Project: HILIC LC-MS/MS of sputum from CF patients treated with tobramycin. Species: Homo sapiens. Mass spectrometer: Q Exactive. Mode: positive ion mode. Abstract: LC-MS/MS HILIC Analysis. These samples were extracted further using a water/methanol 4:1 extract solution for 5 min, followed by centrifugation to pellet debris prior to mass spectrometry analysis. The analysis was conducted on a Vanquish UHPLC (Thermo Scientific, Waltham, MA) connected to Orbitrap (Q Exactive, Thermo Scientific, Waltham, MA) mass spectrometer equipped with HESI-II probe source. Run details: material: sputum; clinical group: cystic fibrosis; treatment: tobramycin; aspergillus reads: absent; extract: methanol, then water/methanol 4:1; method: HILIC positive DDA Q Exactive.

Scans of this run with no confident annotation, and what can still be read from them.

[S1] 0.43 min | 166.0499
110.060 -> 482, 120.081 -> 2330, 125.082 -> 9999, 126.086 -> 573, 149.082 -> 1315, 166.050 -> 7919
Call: Best ion formula, uncertain: C8H8NO3+. Some main peaks are unassigned, so the spectrum may be mixed.

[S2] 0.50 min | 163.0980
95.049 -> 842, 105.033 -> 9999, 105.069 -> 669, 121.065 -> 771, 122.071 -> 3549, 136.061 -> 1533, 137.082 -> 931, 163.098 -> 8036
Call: Best ion formula, uncertain: C8H11N4+.

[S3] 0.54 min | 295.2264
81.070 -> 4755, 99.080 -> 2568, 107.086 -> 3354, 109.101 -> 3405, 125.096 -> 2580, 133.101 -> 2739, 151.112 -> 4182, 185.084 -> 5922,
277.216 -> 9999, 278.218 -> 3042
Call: Neutral losses: H2O to 277.216. Fragment formulas: 277.216 C18H29O2+, 81.070 C6H9+. Ion C18H31O3+, likely [M+H]+ of C18H30O3; structure open.

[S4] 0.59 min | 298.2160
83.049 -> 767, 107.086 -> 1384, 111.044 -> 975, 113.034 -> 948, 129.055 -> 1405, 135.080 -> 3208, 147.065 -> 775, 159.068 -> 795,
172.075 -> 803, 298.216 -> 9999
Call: Low-mass fragments fit 135.080 C9H11O+, 107.086 C8H11+, 83.049 C5H7O+.

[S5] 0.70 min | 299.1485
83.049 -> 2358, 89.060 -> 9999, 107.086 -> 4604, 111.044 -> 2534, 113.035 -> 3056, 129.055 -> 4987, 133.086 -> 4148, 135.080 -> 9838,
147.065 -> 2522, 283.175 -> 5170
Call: Fragment formulas: 135.080 C9H11O+, 89.060 C4H9O2+. Best ion formula, uncertain: C15H23O6+.

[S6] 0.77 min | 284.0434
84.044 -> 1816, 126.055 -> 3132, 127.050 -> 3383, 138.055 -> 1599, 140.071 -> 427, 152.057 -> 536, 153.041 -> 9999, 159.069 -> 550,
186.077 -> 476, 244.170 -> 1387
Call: Best ion formula, uncertain: C8H14NO8S+. Another ion of the same compound would help confirm this.

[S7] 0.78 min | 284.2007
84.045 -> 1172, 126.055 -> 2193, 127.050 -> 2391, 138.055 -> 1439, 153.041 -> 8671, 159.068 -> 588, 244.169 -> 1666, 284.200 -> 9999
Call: Best ion formula, uncertain: C19H26NO+. The call may need more than this one scan. Some main peaks are unassigned, so the spectrum may be mixed.

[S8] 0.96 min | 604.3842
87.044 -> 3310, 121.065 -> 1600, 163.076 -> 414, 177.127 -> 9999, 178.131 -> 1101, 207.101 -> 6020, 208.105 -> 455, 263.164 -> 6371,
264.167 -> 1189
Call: Peaks explained: 263.164 C16H23O3+, 207.101 C12H15O3+, 177.127 C12H17O+, 87.044 C4H7O2+. Likely Cc1cc(CCC(=O)OCCOCCOCCOC(=O)CCc2cc(C)c(O)c(C(C)(C)C)c2)cc(C(C)(C)C)c1O (C34H50O8, [M+NH4]+). Likely class: Benzene and substituted derivatives.
Ranked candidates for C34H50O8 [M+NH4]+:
0.85 Cc1cc(CCC(=O)OCCOCCOCCOC(=O)CCc2cc(C)c(O)c(C(C)(C)C)c2)cc(C(C)(C)C)c1O
0.15 other

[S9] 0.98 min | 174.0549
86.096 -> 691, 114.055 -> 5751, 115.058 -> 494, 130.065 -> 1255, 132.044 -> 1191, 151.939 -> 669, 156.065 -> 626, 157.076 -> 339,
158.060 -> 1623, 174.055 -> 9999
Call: Neutral losses: C2H2O to 132.044, CO2 to 130.065. Ion formula C10H8NO2+; adduct and structure open.

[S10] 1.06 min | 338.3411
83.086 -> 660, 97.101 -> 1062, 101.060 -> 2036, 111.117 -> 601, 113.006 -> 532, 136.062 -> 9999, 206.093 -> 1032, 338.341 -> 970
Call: Low-mass fragments fit 136.062 C5H6N5+, 111.117 C8H15+, 101.060 C5H9O2+, 97.101 C7H13+, 83.086 C6H11+.

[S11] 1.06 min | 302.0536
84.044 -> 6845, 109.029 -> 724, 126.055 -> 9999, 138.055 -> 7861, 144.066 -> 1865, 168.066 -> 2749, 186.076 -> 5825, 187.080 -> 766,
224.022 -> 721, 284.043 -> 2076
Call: Neutral losses: H2O to 284.043. Ion C8H16NO9S+, likely [M+H]+ of C8H15NO9S; structure open.
Ranked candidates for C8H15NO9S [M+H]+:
0.42 N-Acetylglucosamine 6-sulfate, CC(=O)NC1C(O)OC(COS(=O)(=O)O)C(O)C1O
0.58 other

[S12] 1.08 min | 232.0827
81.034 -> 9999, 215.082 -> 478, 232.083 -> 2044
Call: Tentatively N2-(Furan-2-yl)methyl-guanine, O=c1[nH]c(NCc2ccco2)nc2nc[nH]c12 (C10H9N5O2, [M+H]+).
Ranked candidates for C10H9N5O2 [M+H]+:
0.52 N2-(Furan-2-yl)methyl-guanine, O=c1[nH]c(NCc2ccco2)nc2nc[nH]c12
0.19 6-(furan-2-ylmethoxy)-7H-purin-2-amine, Nc1nc(OCc2ccco2)c2[nH]cnc2n1
0.03 6-(furan-2-ylmethylamino)-7,9-dihydropurin-8-one, O=c1[nH]c2ncnc(NCc3ccco3)c2[nH]1
0.03 2-amino-9-(furan-2-ylmethyl)-1H-purin-6-one, Nc1nc2c(ncn2Cc2ccco2)c(=O)[nH]1
0.23 other

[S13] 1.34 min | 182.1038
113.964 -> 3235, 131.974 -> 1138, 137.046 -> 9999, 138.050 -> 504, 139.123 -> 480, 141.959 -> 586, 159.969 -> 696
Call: Neutral losses: C2H7N to 137.046. Low-mass fragments fit 137.046 C5H5N4O+.

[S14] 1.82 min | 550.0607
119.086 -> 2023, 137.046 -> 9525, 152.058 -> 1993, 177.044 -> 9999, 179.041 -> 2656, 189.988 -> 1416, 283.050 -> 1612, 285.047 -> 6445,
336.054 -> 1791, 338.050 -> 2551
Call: Low-mass fragments fit 137.046 C5H5N4O+, 119.086 C9H11+.

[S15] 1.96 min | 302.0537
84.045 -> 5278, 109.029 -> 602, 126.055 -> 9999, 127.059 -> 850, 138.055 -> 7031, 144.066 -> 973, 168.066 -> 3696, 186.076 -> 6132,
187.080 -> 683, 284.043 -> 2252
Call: Neutral losses: H2O to 284.043. Peaks explained: 284.043 C8H14NO8S+, 138.055 C7H8NO2+, 126.055 C6H8NO2+, 84.045 C4H6NO+. Ion C8H16NO9S+, likely [M+H]+ of C8H15NO9S; structure open.
Ranked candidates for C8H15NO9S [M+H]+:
0.42 N-Acetylglucosamine 6-sulfate, CC(=O)NC1C(O)OC(COS(=O)(=O)O)C(O)C1O
0.58 other

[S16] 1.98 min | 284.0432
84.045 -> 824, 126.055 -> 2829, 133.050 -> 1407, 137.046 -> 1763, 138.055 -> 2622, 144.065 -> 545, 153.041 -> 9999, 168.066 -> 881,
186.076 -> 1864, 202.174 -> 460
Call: Best ion formula, uncertain: C8H14NO8S+. Another ion of the same compound would help confirm this.

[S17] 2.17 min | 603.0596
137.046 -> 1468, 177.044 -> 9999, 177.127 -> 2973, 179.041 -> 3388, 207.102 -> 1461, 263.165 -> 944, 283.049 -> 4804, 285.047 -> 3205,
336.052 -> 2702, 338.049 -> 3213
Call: Low-mass fragments fit 137.046 C5H5N4O+.

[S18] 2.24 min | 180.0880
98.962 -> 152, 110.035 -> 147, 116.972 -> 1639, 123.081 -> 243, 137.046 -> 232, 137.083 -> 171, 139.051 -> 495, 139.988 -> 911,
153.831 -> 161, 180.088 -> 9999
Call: Neutral losses: HNCO to 137.083. Best ion formula, uncertain: C7H10N5O+. The call may need more than this one scan.

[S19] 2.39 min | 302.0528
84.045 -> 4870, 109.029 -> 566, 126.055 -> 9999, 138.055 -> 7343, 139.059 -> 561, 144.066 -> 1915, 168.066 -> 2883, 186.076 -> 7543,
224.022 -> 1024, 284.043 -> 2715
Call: Neutral losses: H2O to 284.043. Assigned ions: 138.055 C7H8NO2+, 126.055 C6H8NO2+. Ion C8H16NO9S+, likely [M+H]+ of C8H15NO9S; structure open.
Ranked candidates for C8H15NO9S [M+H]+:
0.42 N-Acetylglucosamine 6-sulfate, CC(=O)NC1C(O)OC(COS(=O)(=O)O)C(O)C1O
0.58 other

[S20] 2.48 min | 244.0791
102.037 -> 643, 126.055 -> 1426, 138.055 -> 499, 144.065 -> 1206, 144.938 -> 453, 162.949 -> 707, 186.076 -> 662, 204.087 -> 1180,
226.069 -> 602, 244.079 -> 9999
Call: Neutral losses: H2O to 226.069. [M+Na]+ of C8H15NO6; probably N-acetylglucosamine, CC(=O)NC1C(O)OC(CO)C(O)C1O or a near isomer. Another ion of the same compound would help confirm this.

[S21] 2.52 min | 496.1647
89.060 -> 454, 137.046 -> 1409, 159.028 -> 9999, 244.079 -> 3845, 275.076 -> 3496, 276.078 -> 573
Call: Low-mass fragments fit 137.046 C5H5N4O+. Ranked ion formulas (unconfirmed): C24H26N5O5S+ 0.16.

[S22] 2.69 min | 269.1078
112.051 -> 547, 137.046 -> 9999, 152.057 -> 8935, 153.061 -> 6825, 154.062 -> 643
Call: Ion C10H14N5O4+, likely [M+H]+ of C10H13N5O4; structure open. What was isolated is the M+1 isotope of that ion.

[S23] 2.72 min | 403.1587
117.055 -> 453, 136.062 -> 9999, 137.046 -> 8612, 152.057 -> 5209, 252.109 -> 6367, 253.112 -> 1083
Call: Low-mass fragments fit 137.046 C5H5N4O+, 136.062 C5H6N5+.

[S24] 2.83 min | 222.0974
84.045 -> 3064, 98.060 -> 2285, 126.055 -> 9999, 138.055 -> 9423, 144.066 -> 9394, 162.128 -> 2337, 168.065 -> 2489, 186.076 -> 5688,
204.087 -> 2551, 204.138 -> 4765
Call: Neutral losses: H2O to 204.087, 2 H2O to 186.076, 3 H2O to 168.065. [M+H]+ of C8H15NO6; a weak lead is N-acetylglucosamine, CC(=O)NC1C(O)OC(CO)C(O)C1O or something close to it.
Ranked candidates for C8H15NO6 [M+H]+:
0.06 N-Acetyl-D-Mannosamine, CC(=O)NC(C=O)C(O)C(O)C(O)CO
0.06 N-acetylglucosamine, CC(=O)NC1C(O)OC(CO)C(O)C1O
0.88 other

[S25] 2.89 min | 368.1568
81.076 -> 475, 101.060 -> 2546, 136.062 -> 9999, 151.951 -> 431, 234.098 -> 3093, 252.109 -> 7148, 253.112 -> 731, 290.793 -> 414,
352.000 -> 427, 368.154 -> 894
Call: Best ion formula, uncertain: C15H22N5O6+.
Ranked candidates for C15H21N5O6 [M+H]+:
0.15 5'-(3''-deoxy-ribofuranosyl)-3'-deoxyadenosine, Nc1ncnc2c1ncn2C1OC(COC2OC(CO)CC2O)CC1O
0.85 other

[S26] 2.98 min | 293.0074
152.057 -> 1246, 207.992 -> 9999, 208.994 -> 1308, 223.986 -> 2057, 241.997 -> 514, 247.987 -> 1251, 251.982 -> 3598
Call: Ranked ion formulas (unconfirmed): C8H9N2O8S+ 0.53. If right, neutral C8H8N2O8S, [M+H]+. Assuming C8H9N2O8S+: assigned ions: 251.982 C6H6NO8S+, 207.992 C5H6NO6S+.

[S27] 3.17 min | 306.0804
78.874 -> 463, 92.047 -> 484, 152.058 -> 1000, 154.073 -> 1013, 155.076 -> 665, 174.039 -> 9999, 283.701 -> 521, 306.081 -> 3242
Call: Neutral losses: C5H8O4 to 174.039. Ion C10H13N5NaO5+, likely [M+Na]+ of C10H13N5O5; structure open. Another ion of the same compound would help confirm this.

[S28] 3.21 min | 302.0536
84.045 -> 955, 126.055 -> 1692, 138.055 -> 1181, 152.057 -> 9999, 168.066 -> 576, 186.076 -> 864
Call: Best ion formula, uncertain: C8H16NO9S+. This scan alone may not settle the call.

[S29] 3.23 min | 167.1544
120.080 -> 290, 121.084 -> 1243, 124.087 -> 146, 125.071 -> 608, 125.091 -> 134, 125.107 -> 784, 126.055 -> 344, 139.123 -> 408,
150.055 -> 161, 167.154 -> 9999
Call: Neutral losses: C2H4 to 139.123, C3H6 to 125.107. Ion formula C10H19N2+; adduct and structure open. This scan alone may not settle the call.

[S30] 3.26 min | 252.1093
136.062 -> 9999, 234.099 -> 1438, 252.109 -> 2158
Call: Neutral losses: H2O to 234.099. Tentatively Deoxyadenosine, Nc1ncnc2c1ncn2C1CC(O)C(CO)O1 (C10H13N5O3, [M+H]+).
Ranked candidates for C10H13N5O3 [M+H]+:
0.54 Deoxyadenosine, Nc1ncnc2c1ncn2C1CC(O)C(CO)O1
0.05 5'-deoxyadenosine, CC1OC(n2cnc3c(N)ncnc32)C(O)C1O
0.41 other

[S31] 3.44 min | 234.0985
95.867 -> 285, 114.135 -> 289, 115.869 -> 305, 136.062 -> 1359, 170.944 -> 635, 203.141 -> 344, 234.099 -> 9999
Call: Best ion formula, uncertain: C10H12N5O2+. This scan alone may not settle the call.

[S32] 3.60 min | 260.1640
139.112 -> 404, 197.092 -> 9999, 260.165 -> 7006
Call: Ion formula C16H22NO2+; adduct and structure open. This scan alone may not settle the call. Some main peaks are unassigned, so the spectrum may be mixed.

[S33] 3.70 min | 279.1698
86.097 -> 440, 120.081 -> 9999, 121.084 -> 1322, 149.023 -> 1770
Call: Fragments: 149.023 C8H5O3+, 120.081 C8H10N+. [M+H]+ of C15H22N2O3; probably Phenylalanylisoleucine, CCC(C)C(NC(=O)C(N)Cc1ccccc1)C(=O)O or a near isomer. Likely class: Carboxylic acids and derivatives.
Ranked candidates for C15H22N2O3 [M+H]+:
0.13 H-Phe-Leu-OH, CC(C)CC(NC(=O)C(N)Cc1ccccc1)C(=O)O
0.05 Phenylalanylisoleucine, CCC(C)C(NC(=O)C(N)Cc1ccccc1)C(=O)O
0.82 other

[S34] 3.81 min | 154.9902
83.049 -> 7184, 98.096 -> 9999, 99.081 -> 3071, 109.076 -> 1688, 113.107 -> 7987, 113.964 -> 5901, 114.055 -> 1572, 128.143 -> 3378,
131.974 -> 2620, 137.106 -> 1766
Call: Reads as inorganic or metal-containing ion. This scan alone may not settle the call.
